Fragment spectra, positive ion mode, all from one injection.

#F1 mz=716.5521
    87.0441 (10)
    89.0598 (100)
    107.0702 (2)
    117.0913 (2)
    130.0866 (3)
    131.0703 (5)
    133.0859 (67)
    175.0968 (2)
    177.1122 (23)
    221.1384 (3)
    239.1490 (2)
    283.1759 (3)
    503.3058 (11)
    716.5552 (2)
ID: Likely formula C36H74O12 ([M+NH4]+, ion C36H78NO12+). (p = 0.77). It comes off at 673 s.
Possible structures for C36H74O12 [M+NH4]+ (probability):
- CCCCCCCCCCCCCCOCCOCCOCCOCCOCCOCCOCCOCCOCCOCCOCCO: 0.46
- not listed: 0.54
Peak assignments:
- 716.5552 = precursor
- 503.3058 = C22H47O12+
- 177.1122 = C8H17O4+
- 133.0859 = C6H13O3+
- 131.0703 = C6H11O3+
- 89.0598 = C4H9O2+
- 87.0441 = C4H7O2+

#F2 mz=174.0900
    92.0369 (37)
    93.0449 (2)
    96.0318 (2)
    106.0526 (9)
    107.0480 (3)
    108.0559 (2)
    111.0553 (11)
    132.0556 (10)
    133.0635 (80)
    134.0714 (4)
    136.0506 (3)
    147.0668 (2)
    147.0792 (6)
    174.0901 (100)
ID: Low-mass fragments fit 132.0556 C7H6N3+. No formula scored well. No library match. It comes off at 674 s.

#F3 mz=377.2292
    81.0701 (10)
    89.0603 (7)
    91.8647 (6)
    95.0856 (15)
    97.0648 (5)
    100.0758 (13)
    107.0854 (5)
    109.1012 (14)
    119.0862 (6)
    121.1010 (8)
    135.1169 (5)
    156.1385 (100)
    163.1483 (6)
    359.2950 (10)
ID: Low-mass fragments fit 163.1483 C12H19+, 156.1385 C9H18NO+, 135.1169 C10H15+, 121.1010 C9H13+, 109.1012 C8H13+, 107.0854 C8H11+, 100.0758 C5H10NO+, 97.0648 C6H9O+, 95.0856 C7H11+, 81.0701 C6H9+. Tentative formulas, best first: C17H33N2O7+ (73% of fragment height). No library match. It comes off at 675 s.

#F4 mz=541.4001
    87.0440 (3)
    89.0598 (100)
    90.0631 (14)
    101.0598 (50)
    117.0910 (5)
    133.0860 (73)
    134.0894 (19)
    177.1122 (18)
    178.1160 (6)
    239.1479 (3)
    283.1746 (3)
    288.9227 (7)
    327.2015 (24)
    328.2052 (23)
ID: Ion formula probably C33H53N2O4+. Another ion of the same compound would help confirm this. (p = 0.75). It comes off at 676 s.
Peak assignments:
- 117.0910 = C6H13O2+
- 101.0598 = C5H9O2+

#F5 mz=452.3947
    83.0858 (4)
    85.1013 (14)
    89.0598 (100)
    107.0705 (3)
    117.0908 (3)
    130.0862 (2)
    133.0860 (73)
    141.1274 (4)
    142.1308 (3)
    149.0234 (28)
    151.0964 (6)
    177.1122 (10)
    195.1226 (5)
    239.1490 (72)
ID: [M+NH4]+ of C24H50O6; probably CCCCCCCCCCCCCCOCCOCCOCCOCCOCCO or a near isomer. (p = 0.73). It comes off at 677 s.
Possible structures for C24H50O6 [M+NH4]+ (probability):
- CCCCCCCCCCCCCCOCCOCCOCCOCCOCCO: 0.73
- not listed: 0.27
Peak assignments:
- 239.1490 = C10H23O6+
- 195.1226 = C8H19O5+
- 151.0964 = C6H15O4+
- 85.1013 = C6H13+

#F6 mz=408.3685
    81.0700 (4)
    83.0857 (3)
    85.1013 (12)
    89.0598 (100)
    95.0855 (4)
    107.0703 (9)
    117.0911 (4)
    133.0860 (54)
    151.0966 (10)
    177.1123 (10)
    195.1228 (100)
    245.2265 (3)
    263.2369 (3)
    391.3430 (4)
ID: Tentatively 2-[2-[2-(2-tetradecoxyethoxy)ethoxy]ethoxy]ethanol, CCCCCCCCCCCCCCOCCOCCOCCOCCO or a related isomer (C22H46O5, [M+NH4]+). (p = 0.63). It comes off at 678 s.
Possible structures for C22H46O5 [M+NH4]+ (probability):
- 2-[2-[2-(2-tetradecoxyethoxy)ethoxy]ethoxy]ethanol, CCCCCCCCCCCCCCOCCOCCOCCOCCO: 0.63
- not listed: 0.37
Peak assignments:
- 195.1228 = C8H19O5+
- 151.0966 = C6H15O4+
- 107.0703 = C4H11O3+
- 85.1013 = C6H13+

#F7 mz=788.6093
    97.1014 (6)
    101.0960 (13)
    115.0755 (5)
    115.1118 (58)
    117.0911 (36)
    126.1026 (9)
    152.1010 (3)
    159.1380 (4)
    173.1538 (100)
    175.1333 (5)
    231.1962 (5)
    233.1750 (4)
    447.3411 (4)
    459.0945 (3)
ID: Likely formula C40H82O13 ([M+NH4]+, ion C40H86NO13+). Class: Organooxygen compounds. (p = 0.88). It comes off at 678 s.
Possible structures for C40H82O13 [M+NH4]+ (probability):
- CCCCOCC(C)OCC(C)OCC(C)OCC(C)OCC(C)OCC(C)OCC(C)OCC(C)OCC(C)OCC(C)OCC(C)OCC(C)O: 0.49
- CCCCOC(C)COC(C)COC(C)COC(C)COC(C)COC(C)COC(C)COC(C)COC(C)COC(C)COC(C)COC(C)CO: 0.15
- not listed: 0.36
Peak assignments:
- 233.1750 = C12H25O4+
- 231.1962 = C13H27O3+
- 175.1333 = C9H19O3+
- 173.1538 = C10H21O2+
- 117.0911 = C6H13O2+
- 115.1118 = C7H15O+
- 115.0755 = C6H11O2+
- 101.0960 = C6H13O+
- 97.1014 = C7H13+

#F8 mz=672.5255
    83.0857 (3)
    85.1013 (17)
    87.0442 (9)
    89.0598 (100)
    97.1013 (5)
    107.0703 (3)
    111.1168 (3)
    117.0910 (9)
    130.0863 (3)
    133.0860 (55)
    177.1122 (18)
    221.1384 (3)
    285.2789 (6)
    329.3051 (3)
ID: Likely formula C34H70O11 ([M+NH4]+, ion C34H74NO11+). (p = 0.89). It comes off at 679 s.
Possible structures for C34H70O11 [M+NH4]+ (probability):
- CCCCCCCCCCCCCCOCCOCCOCCOCCOCCOCCOCCOCCOCCOCCO: 0.28
- CCCCCCCCCCCCC(C)OCCOCCOCCOCCOCCOCCOCCOCCOCCOCCO (in silico): 0.05
- not listed: 0.67
Peak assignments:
- 285.2789 = C18H37O2+
- 177.1122 = C8H17O4+
- 133.0860 = C6H13O3+
- 117.0910 = C6H13O2+
- 97.1013 = C7H13+
- 89.0598 = C4H9O2+
- 87.0442 = C4H7O2+
- 85.1013 = C6H13+

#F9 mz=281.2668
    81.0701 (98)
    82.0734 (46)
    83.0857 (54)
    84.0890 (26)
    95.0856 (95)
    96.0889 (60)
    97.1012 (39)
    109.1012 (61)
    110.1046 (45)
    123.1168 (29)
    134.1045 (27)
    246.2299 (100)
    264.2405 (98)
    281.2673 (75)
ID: Ion formula C18H34NO+; adduct and structure open. What was isolated is the M+1 isotope of that ion. It comes off at 679 s.

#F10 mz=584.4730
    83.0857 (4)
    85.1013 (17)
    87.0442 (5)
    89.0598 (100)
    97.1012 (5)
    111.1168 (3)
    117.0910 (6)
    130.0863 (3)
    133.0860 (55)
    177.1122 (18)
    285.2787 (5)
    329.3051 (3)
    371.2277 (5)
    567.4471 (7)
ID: Tentatively CCCCCCCCCCCCCCOCCOCCOCCOCCOCCOCCOCCOCCO or a related isomer (C30H62O9, [M+NH4]+). Class: Organooxygen compounds. (p = 0.65). It comes off at 680 s.
Possible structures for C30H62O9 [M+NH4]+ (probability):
- CCCCCCCCCCCCCCOCCOCCOCCOCCOCCOCCOCCOCCO: 0.65
- not listed: 0.35
Peak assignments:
- 567.4471 = C30H63O9+ (loss of NH3)
- 371.2277 = C16H35O9+
- 285.2787 = C18H37O2+
- 177.1122 = C8H17O4+
- 133.0860 = C6H13O3+
- 117.0910 = C6H13O2+
- 97.1012 = C7H13+
- 89.0598 = C4H9O2+
- 87.0442 = C4H7O2+
- 85.1013 = C6H13+
- 83.0857 = C6H11+

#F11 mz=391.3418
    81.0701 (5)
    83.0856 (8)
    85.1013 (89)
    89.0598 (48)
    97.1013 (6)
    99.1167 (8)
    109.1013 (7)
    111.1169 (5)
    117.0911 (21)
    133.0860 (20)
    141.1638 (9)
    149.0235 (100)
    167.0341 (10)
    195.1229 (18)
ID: Likely formula C22H46O5 ([M+H]+, ion C22H47O5+). Class: Organooxygen compounds. (p = 0.96). It comes off at 680 s.
Possible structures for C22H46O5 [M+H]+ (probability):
- 2-[2-[2-(2-tetradecoxyethoxy)ethoxy]ethoxy]ethanol, CCCCCCCCCCCCCCOCCOCCOCCOCCO: 0.08
- CCCCCCCCCCOCC(C)OCC(C)OCC(C)OCC(C)O: 0.04
- not listed: 0.88
Peak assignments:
- 195.1229 = C8H19O5+
- 141.1638 = C10H21+
- 117.0911 = C6H13O2+
- 111.1169 = C8H15+
- 109.1013 = C8H13+
- 99.1167 = C7H15+
- 97.1013 = C7H13+
- 85.1013 = C6H13+
- 83.0856 = C6H11+
- 81.0701 = C6H9+

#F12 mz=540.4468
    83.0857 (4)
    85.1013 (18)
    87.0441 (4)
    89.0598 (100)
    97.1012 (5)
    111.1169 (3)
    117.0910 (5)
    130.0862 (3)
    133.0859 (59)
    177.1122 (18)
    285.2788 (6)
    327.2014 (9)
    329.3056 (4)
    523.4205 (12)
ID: Tentatively CCCCCCCCCCCCCCOCCOCCOCCOCCOCCOCCOCCO or a related isomer (C28H58O8, [M+NH4]+). (p = 0.53). It comes off at 681 s.
Possible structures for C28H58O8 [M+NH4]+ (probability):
- CCCCCCCCCCCCCCOCCOCCOCCOCCOCCOCCOCCO: 0.53
- not listed: 0.47
Peak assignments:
- 523.4205 = C28H59O8+ (loss of NH3)
- 327.2014 = C14H31O8+
- 285.2788 = C18H37O2+
- 117.0910 = C6H13O2+
- 97.1012 = C7H13+
- 85.1013 = C6H13+
- 83.0857 = C6H11+

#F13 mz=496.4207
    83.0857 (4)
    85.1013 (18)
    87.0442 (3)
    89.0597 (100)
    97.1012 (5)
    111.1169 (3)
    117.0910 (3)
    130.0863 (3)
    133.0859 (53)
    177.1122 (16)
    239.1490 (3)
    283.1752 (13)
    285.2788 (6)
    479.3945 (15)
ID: Tentatively 3,6,9,12,15,18-Hexaoxadotriacontan-1-ol, CCCCCCCCCCCCCCOCCOCCOCCOCCOCCOCCO or a related isomer (C26H54O7, [M+NH4]+). Class: Organooxygen compounds. (p = 0.59). It comes off at 681 s.
Possible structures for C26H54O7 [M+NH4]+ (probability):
- 3,6,9,12,15,18-Hexaoxadotriacontan-1-ol, CCCCCCCCCCCCCCOCCOCCOCCOCCOCCOCCO: 0.59
- not listed: 0.41
Peak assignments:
- 479.3945 = C26H55O7+ (loss of NH3)
- 283.1752 = C12H27O7+
- 97.1012 = C7H13+
- 85.1013 = C6H13+

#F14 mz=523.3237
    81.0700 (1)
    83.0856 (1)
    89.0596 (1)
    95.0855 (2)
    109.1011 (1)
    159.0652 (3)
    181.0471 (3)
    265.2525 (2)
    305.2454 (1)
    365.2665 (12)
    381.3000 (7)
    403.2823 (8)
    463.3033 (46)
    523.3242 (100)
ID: Likely formula C27H48O8 ([M+Na]+, ion C27H48NaO8+). (p = 1.00). It comes off at 682 s.
Possible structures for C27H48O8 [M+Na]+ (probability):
- 2,3-diacetyloxypropyl 12-acetyloxyoctadecanoate, CCCCCCC(CCCCCCCCCCC(=O)OCC(COC(C)=O)OC(C)=O)OC(C)=O: 0.30
- 1,3-diacetyloxypropan-2-yl 12-acetyloxyoctadecanoate, CCCCCCC(CCCCCCCCCCC(=O)OC(COC(C)=O)COC(C)=O)OC(C)=O: 0.13
- CCCCCCCC(CCCCCCCCCC(=O)OCC(COC(C)=O)OC(C)=O)OC(C)=O: 0.10
- 2,3-diacetyloxypropyl 10-acetyloxyoctadecanoate, CCCCCCCCC(CCCCCCCCC(=O)OCC(COC(C)=O)OC(C)=O)OC(C)=O: 0.05
- 2,3-diacetyloxypropyl 3-acetyloxyoctadecanoate, CCCCCCCCCCCCCCCC(CC(=O)OCC(COC(C)=O)OC(C)=O)OC(C)=O: 0.04
- not listed: 0.38
Peak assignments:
- 523.3242 = precursor
- 463.3033 = C25H44NaO6+ (loss of C2H4O2)
- 403.2823 = C23H40NaO4+
- 381.3000 = C23H41O4+
- 365.2665 = C20H38NaO4+
- 181.0471 = C7H10NaO4+
- 159.0652 = C7H11O4+

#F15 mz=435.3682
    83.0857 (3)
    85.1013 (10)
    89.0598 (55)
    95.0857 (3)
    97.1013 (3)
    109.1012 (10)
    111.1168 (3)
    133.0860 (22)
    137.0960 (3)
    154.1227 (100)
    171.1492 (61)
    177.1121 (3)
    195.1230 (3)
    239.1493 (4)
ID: Ion formula probably C24H51O6+. Some main peaks are unassigned, so the spectrum may be mixed. It comes off at 682 s.

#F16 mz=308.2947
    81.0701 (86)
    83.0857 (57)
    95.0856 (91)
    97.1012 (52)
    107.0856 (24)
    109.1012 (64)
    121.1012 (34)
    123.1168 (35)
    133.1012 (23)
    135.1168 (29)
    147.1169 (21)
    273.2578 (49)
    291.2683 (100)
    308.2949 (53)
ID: Tentatively the lipid FA 20:2 amide (C20H37NO, [M+H]+). (p = 0.50). It comes off at 683 s.
Peak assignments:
- 308.2949 = precursor
- 291.2683 = C20H35O+ (loss of NH3)
- 273.2578 = C20H33+ (loss of H2O + NH3)
- 147.1169 = C11H15+
- 135.1168 = C10H15+
- 133.1012 = C10H13+
- 123.1168 = C9H15+
- 121.1012 = C9H13+
- 109.1012 = C8H13+
- 107.0856 = C8H11+
- 97.1012 = C7H13+
- 95.0856 = C7H11+
- 83.0857 = C6H11+
- 81.0701 = C6H9+

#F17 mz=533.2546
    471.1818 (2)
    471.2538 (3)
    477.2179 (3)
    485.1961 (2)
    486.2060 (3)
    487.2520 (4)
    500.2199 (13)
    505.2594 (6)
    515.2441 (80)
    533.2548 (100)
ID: Likely formula C33H32N4O3 ([M+H]+, ion C33H33N4O3+). (p = 0.81). It comes off at 685 s.
Peak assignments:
- 533.2548 = precursor
- 515.2441 = C33H31N4O2+ (loss of H2O)
- 505.2594 = C32H33N4O2+ (loss of CO)
- 500.2199 = C32H28N4O2+•

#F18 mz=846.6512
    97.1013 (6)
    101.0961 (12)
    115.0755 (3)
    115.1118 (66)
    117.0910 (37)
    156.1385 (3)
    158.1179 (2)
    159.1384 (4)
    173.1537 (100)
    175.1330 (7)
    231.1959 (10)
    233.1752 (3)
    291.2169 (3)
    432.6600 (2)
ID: Likely formula C43H88O14 ([M+NH4]+, ion C43H92NO14+). (p = 0.84). It comes off at 689 s.
Possible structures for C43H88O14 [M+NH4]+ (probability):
- CCCCOCC(C)OCC(C)OCC(C)OCC(C)OCC(C)OCC(C)OCC(C)OCC(C)OCC(C)OCC(C)OCC(C)OCC(C)OCC(C)O (in silico): 0.17
- CCCCOC(C)COC(C)COC(C)COC(C)COC(C)COC(C)COC(C)COC(C)COC(C)COC(C)COC(C)COC(C)COC(C)CO: 0.09
- not listed: 0.74
Peak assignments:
- 231.1959 = C13H27O3+
- 175.1330 = C9H19O3+
- 173.1537 = C10H21O2+
- 159.1384 = C9H19O2+
- 117.0910 = C6H13O2+
- 115.1118 = C7H15O+
- 101.0961 = C6H13O+
- 97.1013 = C7H13+

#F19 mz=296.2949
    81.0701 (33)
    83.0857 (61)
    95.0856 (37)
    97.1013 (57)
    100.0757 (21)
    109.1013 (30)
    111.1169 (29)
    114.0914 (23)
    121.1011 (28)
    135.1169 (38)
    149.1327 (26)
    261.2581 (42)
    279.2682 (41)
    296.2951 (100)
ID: Tentatively the lipid FA 19:1 amide (C19H37NO, [M+H]+). (p = 0.60). It comes off at 690 s.
Peak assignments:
- 296.2951 = precursor
- 279.2682 = C19H35O+ (loss of NH3)
- 261.2581 = C19H33+ (loss of H2O + NH3)
- 149.1327 = C11H17+
- 135.1169 = C10H15+
- 121.1011 = C9H13+
- 114.0914 = C6H12NO+
- 111.1169 = C8H15+
- 109.1013 = C8H13+
- 100.0757 = C5H10NO+
- 97.1013 = C7H13+
- 95.0856 = C7H11+
- 83.0857 = C6H11+
- 81.0701 = C6H9+

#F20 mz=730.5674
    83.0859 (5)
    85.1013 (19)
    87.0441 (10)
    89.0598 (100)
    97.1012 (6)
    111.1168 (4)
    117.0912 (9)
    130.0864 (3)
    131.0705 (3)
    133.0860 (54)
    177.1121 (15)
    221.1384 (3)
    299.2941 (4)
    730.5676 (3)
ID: Tentatively CCCCCCCCCCCCCCCOCCOCCOCCOCCOCCOCCOCCOCCOCCOCCOCCO or a related isomer (C37H76O12, [M+NH4]+). (p = 0.52). It comes off at 692 s.
Possible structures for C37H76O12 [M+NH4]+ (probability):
- CCCCCCCCCCCCCCCOCCOCCOCCOCCOCCOCCOCCOCCOCCOCCOCCO: 0.41
- not listed: 0.59
Peak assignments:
- 730.5676 = precursor
- 299.2941 = C19H39O2+
- 177.1121 = C8H17O4+
- 133.0860 = C6H13O3+
- 117.0912 = C6H13O2+
- 97.1012 = C7H13+
- 89.0598 = C4H9O2+
- 87.0441 = C4H7O2+
- 85.1013 = C6H13+
- 83.0859 = C6H11+

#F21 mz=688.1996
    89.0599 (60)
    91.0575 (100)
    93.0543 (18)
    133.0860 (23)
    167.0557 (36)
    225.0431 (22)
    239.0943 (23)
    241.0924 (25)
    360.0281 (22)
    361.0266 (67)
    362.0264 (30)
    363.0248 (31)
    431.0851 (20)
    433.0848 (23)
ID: Low-mass fragments fit 133.0860 C6H13O3+, 93.0543 C3H9O3+, 89.0599 C4H9O2+. No formula scored well. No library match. It comes off at 692 s.

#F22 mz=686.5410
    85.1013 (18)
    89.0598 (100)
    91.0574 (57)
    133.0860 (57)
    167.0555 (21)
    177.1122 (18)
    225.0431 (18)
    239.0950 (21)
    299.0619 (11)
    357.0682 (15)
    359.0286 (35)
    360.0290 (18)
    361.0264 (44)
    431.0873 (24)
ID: Ion formula C35H76NO11+; adduct and structure open. This scan alone may not settle the call. It comes off at 692 s.

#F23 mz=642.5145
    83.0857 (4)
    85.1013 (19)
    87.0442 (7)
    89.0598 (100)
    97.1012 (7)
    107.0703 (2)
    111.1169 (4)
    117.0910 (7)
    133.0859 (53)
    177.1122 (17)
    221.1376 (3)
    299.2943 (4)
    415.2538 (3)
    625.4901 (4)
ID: Tentatively CCCCCCCCCCCCCCCOCCOCCOCCOCCOCCOCCOCCOCCOCCO or a related isomer (C33H68O10, [M+NH4]+). (p = 0.51). It comes off at 693 s.
Possible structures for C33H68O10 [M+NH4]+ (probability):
- CCCCCCCCCCCCCCCOCCOCCOCCOCCOCCOCCOCCOCCOCCO: 0.51
- not listed: 0.49
Peak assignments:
- 625.4901 = C33H69O10+ (loss of NH3)
- 299.2943 = C19H39O2+
- 177.1122 = C8H17O4+
- 133.0859 = C6H13O3+
- 117.0910 = C6H13O2+
- 97.1012 = C7H13+
- 89.0598 = C4H9O2+
- 87.0442 = C4H7O2+
- 85.1013 = C6H13+

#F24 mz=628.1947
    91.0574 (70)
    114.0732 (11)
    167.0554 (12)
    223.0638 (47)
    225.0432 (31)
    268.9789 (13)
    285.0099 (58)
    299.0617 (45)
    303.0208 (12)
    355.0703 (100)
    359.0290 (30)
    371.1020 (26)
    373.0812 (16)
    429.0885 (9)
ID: Reads as siloxane background ion. (p = 0.95). It comes off at 694 s.

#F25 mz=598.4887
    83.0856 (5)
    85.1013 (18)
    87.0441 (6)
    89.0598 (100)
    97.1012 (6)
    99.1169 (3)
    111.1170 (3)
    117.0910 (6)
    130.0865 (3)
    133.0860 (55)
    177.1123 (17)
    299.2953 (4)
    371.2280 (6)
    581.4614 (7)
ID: Tentatively CCCCCCCCCCCCCCCOCCOCCOCCOCCOCCOCCOCCOCCO or a related isomer (C31H64O9, [M+NH4]+). (p = 0.68). It comes off at 694 s.
Possible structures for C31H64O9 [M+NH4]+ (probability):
- CCCCCCCCCCCCCCCOCCOCCOCCOCCOCCOCCOCCOCCO: 0.68
- not listed: 0.32
Peak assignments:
- 581.4614 = C31H65O9+ (loss of NH3)
- 371.2280 = C16H35O9+
- 117.0910 = C6H13O2+
- 97.1012 = C7H13+
- 87.0441 = C4H7O2+
- 85.1013 = C6H13+
- 83.0856 = C6H11+

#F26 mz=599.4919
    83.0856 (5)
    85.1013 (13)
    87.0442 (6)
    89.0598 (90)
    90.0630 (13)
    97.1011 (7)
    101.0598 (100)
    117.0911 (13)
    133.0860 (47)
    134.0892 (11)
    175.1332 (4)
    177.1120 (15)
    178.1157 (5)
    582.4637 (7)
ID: Tentatively CCCCCCCCCCCCCCCOCCOCCOCCOCCOCCOCCOCCOCCO or a related isomer (C31H64O9, [M+NH4]+). What was isolated is the M+1 isotope of that ion. (p = 0.61). It comes off at 695 s.

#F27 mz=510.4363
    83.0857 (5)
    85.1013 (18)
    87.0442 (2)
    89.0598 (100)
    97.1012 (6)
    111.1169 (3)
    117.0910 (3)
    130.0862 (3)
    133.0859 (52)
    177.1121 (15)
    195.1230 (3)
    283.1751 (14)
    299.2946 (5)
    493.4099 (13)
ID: Tentatively CCCCCCCCCCCCCCCOCCOCCOCCOCCOCCOCCO or a related isomer (C27H56O7, [M+NH4]+). (p = 0.51). It comes off at 696 s.
Possible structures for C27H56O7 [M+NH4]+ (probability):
- CCCCCCCCCCCCCCCOCCOCCOCCOCCOCCOCCO: 0.51
- not listed: 0.49
Peak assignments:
- 493.4099 = C27H57O7+ (loss of NH3)
- 283.1751 = C12H27O7+
- 97.1012 = C7H13+
- 85.1013 = C6H13+
- 83.0857 = C6H11+

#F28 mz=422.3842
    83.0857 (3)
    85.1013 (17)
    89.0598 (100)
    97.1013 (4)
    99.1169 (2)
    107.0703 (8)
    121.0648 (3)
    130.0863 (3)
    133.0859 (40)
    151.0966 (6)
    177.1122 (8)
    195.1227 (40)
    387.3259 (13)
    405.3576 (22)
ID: Tentatively 2-[2-[2-(2-pentadecoxyethoxy)ethoxy]ethoxy]ethanol, CCCCCCCCCCCCCCCOCCOCCOCCOCCO or a related isomer (C23H48O5, [M+NH4]+). (p = 0.51). It comes off at 696 s.
Possible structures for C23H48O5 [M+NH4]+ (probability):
- 2-[2-[2-(2-pentadecoxyethoxy)ethoxy]ethoxy]ethanol, CCCCCCCCCCCCCCCOCCOCCOCCOCCO: 0.51
- not listed: 0.49
Peak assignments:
- 405.3576 = C23H49O5+ (loss of NH3)
- 195.1227 = C8H19O5+
- 151.0966 = C6H15O4+
- 107.0703 = C4H11O3+
- 85.1013 = C6H13+

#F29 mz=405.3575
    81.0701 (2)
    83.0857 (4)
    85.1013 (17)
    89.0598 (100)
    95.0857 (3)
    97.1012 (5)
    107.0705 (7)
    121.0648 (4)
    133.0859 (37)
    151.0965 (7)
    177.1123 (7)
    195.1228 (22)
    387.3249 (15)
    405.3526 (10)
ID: Likely formula C23H48O5 ([M+H]+, ion C23H49O5+). (p = 0.81). It comes off at 697 s.
Possible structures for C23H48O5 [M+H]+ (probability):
- 2-[2-[2-(2-pentadecoxyethoxy)ethoxy]ethoxy]ethanol, CCCCCCCCCCCCCCCOCCOCCOCCOCCO: 0.44
- CC(C)CCCC(C)CCCC(C)CCOCCOCCOCCOCCO: 0.06
- not listed: 0.50
Peak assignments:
- 195.1228 = C8H19O5+
- 151.0965 = C6H15O4+
- 121.0648 = C8H9O+
- 107.0705 = C4H11O3+
- 97.1012 = C7H13+
- 85.1013 = C6H13+

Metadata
Source given for the study: environmental samples
Acquired on: Q Exactive
Study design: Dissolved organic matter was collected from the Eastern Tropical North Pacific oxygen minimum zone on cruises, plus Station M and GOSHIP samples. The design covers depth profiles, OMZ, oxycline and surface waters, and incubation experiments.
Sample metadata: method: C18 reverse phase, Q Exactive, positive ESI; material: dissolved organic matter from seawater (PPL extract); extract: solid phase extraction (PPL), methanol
Dataset: Lab ETNP 2017 and 2018
